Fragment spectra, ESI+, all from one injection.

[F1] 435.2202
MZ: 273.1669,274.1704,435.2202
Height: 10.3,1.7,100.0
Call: Ion C18H36NaO10+, likely [M+Na]+ of C18H36O10; structure open. (p = 0.97). It comes off at 129 s.
Peak assignments: 273.1669 C12H26NaO5+ loss of C6H10O5; 435.2202 precursor

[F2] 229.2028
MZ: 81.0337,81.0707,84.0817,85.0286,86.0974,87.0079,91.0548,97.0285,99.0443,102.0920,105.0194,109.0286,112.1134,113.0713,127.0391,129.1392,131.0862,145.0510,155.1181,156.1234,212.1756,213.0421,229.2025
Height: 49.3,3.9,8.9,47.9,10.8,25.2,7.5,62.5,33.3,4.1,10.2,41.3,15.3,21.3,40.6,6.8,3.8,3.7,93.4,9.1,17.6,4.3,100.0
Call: The ion is C11H25N4O+. A better scan would help confirm this. It comes off at 132 s.

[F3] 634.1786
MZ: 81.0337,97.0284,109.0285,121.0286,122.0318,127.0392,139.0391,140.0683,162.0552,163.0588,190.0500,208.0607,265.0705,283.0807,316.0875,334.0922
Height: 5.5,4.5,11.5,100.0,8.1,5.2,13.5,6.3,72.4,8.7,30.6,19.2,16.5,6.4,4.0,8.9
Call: Best ion formula, uncertain: C29H32NO15+. A better scan would help confirm this. (p = 0.61). It comes off at 133 s.
Peak assignments: 81.0337 C5H5O+; 97.0284 C5H5O2+; 109.0285 C6H5O2+; 121.0286 C7H5O2+; 127.0392 C6H7O3+; 139.0391 C7H7O3+; 162.0552 C9H8NO2+; 190.0500 C10H8NO3+; 208.0607 C10H10NO4+; 265.0705 C13H13O6+; 283.0807 C13H15O7+; 316.0875 C9H18NO11+; 334.0922 C16H16NO7+

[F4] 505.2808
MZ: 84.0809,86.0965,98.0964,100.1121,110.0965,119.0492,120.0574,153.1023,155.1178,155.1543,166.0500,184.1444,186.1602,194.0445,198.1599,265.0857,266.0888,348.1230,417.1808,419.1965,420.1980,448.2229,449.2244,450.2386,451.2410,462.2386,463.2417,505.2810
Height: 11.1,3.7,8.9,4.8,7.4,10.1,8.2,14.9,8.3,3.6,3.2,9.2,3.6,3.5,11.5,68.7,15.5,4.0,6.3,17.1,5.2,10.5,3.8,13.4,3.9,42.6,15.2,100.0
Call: Best ion formula, uncertain: C29H37N4O4+. (p = 0.59). It comes off at 129 s.
Peak assignments: 84.0809 C5H10N+; 86.0965 C5H12N+; 98.0964 C6H12N+; 100.1121 C6H14N+; 110.0965 C7H12N+; 119.0492 C8H7O+; 120.0574 C8H8O+•; 153.1023 C8H13N2O+; 155.1178 C8H15N2O+; 155.1543 C9H19N2+; 166.0500 C8H8NO3+; 184.1444 C9H18N3O+; 186.1602 C9H20N3O+; 194.0445 C9H8NO4+; 198.1599 C10H20N3O+; 265.0857 C17H13O3+; 348.1230 C21H18NO4+ loss of C8H19N3; 417.1808 C25H25N2O4+ loss of C4H12N2; 419.1965 C25H27N2O4+ loss of C4H10N2; 448.2229 C26H30N3O4+ loss of C3H7N; 450.2386 C26H32N3O4+ loss of C3H5N; 462.2386 C27H32N3O4+ loss of C2H5N; 505.2810 precursor

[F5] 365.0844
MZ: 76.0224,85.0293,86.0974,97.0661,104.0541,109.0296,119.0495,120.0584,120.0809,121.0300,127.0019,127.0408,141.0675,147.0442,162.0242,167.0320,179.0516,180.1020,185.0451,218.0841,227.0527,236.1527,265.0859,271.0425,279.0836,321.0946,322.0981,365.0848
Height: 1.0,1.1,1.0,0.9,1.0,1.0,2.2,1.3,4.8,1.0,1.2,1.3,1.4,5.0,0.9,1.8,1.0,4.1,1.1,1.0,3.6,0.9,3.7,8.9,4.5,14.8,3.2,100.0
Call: Precursor loses CO2 to 321.0946, C3H2O3 to 279.0836. Small ions: 127.0019 C5H3O4+, 120.0809 C8H10N+, 85.0293 C4H5O2+. Possible markers: 120.0809 (phenylalanine immonium). It comes off at 132 s.

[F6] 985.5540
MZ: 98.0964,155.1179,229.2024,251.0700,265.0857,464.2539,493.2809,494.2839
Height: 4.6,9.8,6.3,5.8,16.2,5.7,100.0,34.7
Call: Best ion formula, uncertain: C56H73N8O8+. (p = 0.62). It comes off at 128 s.
Peak assignments: 98.0964 C6H12N+; 155.1179 C8H15N2O+; 229.2024 C11H25N4O+; 251.0700 C16H11O3+

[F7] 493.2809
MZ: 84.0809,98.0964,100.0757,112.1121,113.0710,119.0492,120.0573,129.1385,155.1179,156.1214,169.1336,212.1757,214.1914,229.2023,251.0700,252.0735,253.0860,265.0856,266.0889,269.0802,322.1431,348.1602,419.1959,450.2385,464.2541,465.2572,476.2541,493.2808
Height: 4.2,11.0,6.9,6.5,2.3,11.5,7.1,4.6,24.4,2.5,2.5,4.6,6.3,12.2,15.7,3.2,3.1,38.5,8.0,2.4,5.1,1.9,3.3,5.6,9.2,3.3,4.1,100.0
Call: [M+H]+ of C28H36N4O4; a weak lead is O=C1C2c3cc(ccc3OC2c2ccc(O)cc2)C2CC(O)=NCCCN1CCCCNCCCN2 or something close to it. Class: 2-arylbenzofuran flavonoids. (p = 0.52). It comes off at 127 s.
Chance of each structure for C28H36N4O4 [M+H]+: 35% O=C1C2c3cc(ccc3OC2c2ccc(O)cc2)C2CC(O)=NCCCN1CCCCNCCCN2; 12% O=C1CC2NCCCNCCCCN(CCCN1)C(=O)C=Cc1ccc(O)c(c1)Oc1ccc2cc1; 11% O=C1CC2NCCCNCCCCN(CCCN1)C(=O)C1c3c(cccc32)OC1c1ccc(O)cc1; 6% O=C1CC2NCCCCNCCCN(CCCN1)C(=O)C1c3cc2ccc3OC1c1ccc(O)cc1; 36% none of these
Peak assignments: 84.0809 C5H10N+; 98.0964 C6H12N+; 100.0757 C5H10NO+; 112.1121 C7H14N+; 113.0710 C5H9N2O+; 119.0492 C8H7O+; 120.0573 C8H8O+•; 129.1385 C7H17N2+; 155.1179 C8H15N2O+; 169.1336 C9H17N2O+; 212.1757 C11H22N3O+; 214.1914 C11H24N3O+; 229.2023 C11H25N4O+; 251.0700 C16H11O3+; 253.0860 C16H13O3+; 265.0856 C17H13O3+; 269.0802 C16H13O4+; 322.1431 C20H20NO3+ loss of C8H17N3O; 348.1602 C22H22NO3+ loss of C6H15N3O; 419.1959 C25H27N2O4+ loss of C3H10N2; 450.2385 C26H32N3O4+ loss of C2H5N; 464.2541 C27H34N3O4+ loss of CH3N; 476.2541 C28H34N3O4+ loss of NH3; 493.2808 precursor

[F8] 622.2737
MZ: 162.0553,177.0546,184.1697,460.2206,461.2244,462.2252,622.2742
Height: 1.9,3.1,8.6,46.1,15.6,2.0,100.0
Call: Ion C31H41N3NaO9+, likely [M+Na]+ of C31H41N3O9; structure open. (p = 0.86). It comes off at 126 s.
Chance of each structure for C31H41N3O9 [M+Na]+: 9% O=C1CC(c2ccc(OC3OC(CO)C(O)C(O)C3O)cc2)NCCCCN(C(=O)C=Cc2ccc(O)cc2)CCCN1 (in silico); 9% NCCCNCCCC(C(=O)C=Cc1ccc(O)cc1)N(C(=O)C=Cc1ccc(O)cc1)C1OC(CO)C(O)C(O)C1O; 3% O=C(C=Cc1ccc(O)cc1)NCCCCNCCCNC(=O)C=Cc1ccc(OC2OC(CO)C(O)C(O)C2O)cc1 (in silico); 3% O=C(C=Cc1ccc(OC2OC(CO)C(O)C(O)C2O)cc1)NCCCCNCCCNC(=O)C=Cc1ccc(O)cc1 (in silico); 76% none of these
Peak assignments: 162.0553 C9H8NO2+; 177.0546 C10H9O3+; 184.1697 C11H22NO+; 460.2206 C25H31N3NaO4+ loss of C6H10O5; 622.2742 precursor

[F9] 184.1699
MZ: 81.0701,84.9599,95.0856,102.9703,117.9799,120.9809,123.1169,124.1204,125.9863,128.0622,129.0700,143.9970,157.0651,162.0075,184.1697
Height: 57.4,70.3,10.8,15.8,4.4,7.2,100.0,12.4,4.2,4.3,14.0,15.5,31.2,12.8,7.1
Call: The ion is C11H22NO+. Some main peaks are unassigned, so the spectrum may be mixed. It comes off at 131 s.

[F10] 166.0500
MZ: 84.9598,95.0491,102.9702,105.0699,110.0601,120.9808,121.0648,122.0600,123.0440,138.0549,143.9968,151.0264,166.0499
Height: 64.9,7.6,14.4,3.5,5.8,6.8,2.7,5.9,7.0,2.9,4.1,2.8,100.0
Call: Probably not a sample metabolite as such: calcium adduct ion, CaC2H12N3O3+. (p = 0.59). It comes off at 126 s.

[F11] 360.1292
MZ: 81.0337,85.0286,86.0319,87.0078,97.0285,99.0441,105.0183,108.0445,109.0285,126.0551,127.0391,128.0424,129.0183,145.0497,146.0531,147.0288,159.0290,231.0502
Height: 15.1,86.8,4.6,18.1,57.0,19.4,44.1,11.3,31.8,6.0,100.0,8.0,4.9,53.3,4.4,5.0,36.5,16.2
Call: Likely O=C(O)CC(=O)OCC1OC(Oc2ccccc2)C(O)C(O)C1O or a close isomer (C15H18O9, [M+NH4]+). (p = 0.72). It comes off at 132 s.
Chance of each structure for C15H18O9 [M+NH4]+: 72% O=C(O)CC(=O)OCC1OC(Oc2ccccc2)C(O)C(O)C1O; 28% none of these
Peak assignments: 81.0337 C5H5O+; 85.0286 C4H5O2+; 87.0078 C3H3O3+; 97.0285 C5H5O2+; 99.0441 C5H7O2+; 105.0183 C3H5O4+; 109.0285 C6H5O2+; 127.0391 C6H7O3+; 129.0183 C5H5O4+; 145.0497 C6H9O4+; 147.0288 C5H7O5+; 159.0290 C6H7O5+; 231.0502 C9H11O7+ loss of C6H11NO2

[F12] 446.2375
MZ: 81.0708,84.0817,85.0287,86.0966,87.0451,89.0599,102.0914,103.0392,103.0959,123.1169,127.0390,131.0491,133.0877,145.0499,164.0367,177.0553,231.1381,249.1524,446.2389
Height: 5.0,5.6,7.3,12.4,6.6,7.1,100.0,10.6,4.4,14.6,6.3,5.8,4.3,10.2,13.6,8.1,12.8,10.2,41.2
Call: Best ion formula, uncertain: C21H36NO9+. A better scan would help confirm this. (p = 0.61). It comes off at 130 s.
Peak assignments: 81.0708 C6H9+; 85.0287 C4H5O2+; 87.0451 C4H7O2+; 89.0599 C4H9O2+; 103.0392 C4H7O3+; 123.1169 C9H15+; 127.0390 C6H7O3+; 131.0491 C9H7O+; 145.0499 C6H9O4+; 177.0553 C10H9O3+; 231.1381 C15H19O2+; 249.1524 C18H19N+•; 446.2389 precursor

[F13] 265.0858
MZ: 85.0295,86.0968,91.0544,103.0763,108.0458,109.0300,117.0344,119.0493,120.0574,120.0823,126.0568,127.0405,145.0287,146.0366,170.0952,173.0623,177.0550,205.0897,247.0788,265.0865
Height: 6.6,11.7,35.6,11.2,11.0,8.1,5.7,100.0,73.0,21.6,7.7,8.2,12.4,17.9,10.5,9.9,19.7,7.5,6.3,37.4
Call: Small ions: 103.0763 C5H11O2+, 91.0544 C7H7+, 86.0968 C5H12N+. Possible markers: 91.0544 (benzyl or tropylium). It comes off at 132 s.

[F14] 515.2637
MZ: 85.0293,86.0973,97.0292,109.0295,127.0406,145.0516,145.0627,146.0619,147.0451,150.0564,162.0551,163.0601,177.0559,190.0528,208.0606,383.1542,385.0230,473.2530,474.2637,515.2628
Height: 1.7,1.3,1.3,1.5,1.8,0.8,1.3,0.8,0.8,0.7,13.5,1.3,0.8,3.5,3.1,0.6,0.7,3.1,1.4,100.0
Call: Ion C28H36N4NaO4+, likely [M+Na]+ of C28H36N4O4; structure open. This ion alone may not settle the call. (p = 0.78). It comes off at 130 s.
Peak assignments: 85.0293 C4H5O2+; 86.0973 C5H12N+; 97.0292 C5H5O2+; 145.0516 C7H5N4+; 145.0627 C8H10NaO+; 147.0451 C9H7O2+; 162.0551 C9H8NO2+; 208.0606 C10H10NO4+; 473.2530 C26H34N4NaO3+ loss of C2H2O; 474.2637 C28H34N4O3+•; 515.2628 precursor

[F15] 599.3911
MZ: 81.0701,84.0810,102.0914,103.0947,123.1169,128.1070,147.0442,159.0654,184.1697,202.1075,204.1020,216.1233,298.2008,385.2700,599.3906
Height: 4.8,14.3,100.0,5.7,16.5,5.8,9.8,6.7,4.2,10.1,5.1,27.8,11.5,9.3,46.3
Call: Tentative formulas, best first: C31H55N2O9+ (87% of fragment height). Small ions: 123.1169 C9H15+, 84.0810 C5H10N+. It comes off at 131 s.

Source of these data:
Source: Zea mays with Bacillus subtilis
Mass spectrometer: Q-Exactive
Preparation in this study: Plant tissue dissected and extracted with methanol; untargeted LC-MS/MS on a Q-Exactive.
Run details: treatment: Bacillus subtilis inoculation; material: corn plant tissue; extract: methanol
Data set: Corn-Bacillus Interaction V
Keywords: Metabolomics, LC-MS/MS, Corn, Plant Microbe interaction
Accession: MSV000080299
